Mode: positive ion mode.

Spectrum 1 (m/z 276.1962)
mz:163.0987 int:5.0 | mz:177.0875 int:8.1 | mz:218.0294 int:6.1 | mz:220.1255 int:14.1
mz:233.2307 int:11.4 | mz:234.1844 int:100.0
Composition C17H26NO2+; not identified further. This scan alone may not settle the call. Observed at 1573 s.

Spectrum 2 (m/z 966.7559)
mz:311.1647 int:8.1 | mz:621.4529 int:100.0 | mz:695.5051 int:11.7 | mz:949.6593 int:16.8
Tentative composition C63H100NO6+. Observed at 1574 s.
Peak assignments: 311.1647 = C20H23O3+ | 621.4529 = C40H61O5+ | 695.5051 = C47H67O4+

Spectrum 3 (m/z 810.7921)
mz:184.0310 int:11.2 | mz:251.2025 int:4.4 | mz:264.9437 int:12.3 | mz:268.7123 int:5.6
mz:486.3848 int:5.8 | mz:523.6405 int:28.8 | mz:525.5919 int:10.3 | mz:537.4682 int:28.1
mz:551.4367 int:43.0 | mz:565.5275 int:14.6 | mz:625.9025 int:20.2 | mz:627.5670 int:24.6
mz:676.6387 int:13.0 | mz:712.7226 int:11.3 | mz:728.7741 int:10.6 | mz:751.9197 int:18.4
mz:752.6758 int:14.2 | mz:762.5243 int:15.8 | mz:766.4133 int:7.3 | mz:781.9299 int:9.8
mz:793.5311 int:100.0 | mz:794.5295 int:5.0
Tentative composition C51H104NO5+. Some main peaks are unassigned, so the spectrum may be mixed. Observed at 1763 s.

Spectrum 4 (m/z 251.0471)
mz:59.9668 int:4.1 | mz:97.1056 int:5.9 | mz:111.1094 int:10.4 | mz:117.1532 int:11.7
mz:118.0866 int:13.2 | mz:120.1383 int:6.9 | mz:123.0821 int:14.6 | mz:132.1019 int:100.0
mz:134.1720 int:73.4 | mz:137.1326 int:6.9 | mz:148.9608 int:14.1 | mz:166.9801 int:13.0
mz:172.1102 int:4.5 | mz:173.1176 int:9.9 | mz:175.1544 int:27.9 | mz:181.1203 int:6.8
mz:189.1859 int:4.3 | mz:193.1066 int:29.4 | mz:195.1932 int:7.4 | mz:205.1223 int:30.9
No annotation. Observed at 1843 s.

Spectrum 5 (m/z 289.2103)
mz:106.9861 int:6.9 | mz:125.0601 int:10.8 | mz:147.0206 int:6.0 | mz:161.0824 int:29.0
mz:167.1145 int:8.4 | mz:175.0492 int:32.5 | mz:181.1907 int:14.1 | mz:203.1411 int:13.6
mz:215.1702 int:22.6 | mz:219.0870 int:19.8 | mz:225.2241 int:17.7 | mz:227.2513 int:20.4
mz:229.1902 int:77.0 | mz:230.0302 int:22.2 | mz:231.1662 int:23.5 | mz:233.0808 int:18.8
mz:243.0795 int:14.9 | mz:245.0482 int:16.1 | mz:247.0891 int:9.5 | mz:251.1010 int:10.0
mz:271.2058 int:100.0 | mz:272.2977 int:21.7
Mass differences fit C2H4O2 to 229.1902. Observed at 1957 s.

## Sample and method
Organism: Homo sapiens
Mass spectrometer: LTQ Orbitrap Velos
Preparation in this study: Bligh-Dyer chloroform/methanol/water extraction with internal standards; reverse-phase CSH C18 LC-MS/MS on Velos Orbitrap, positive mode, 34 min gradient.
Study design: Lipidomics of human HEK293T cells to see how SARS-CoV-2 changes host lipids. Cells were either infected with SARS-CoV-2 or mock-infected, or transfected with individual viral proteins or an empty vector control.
Run details: treatment: mock infection; strain: HEK293T-ACE2; material: cells
Data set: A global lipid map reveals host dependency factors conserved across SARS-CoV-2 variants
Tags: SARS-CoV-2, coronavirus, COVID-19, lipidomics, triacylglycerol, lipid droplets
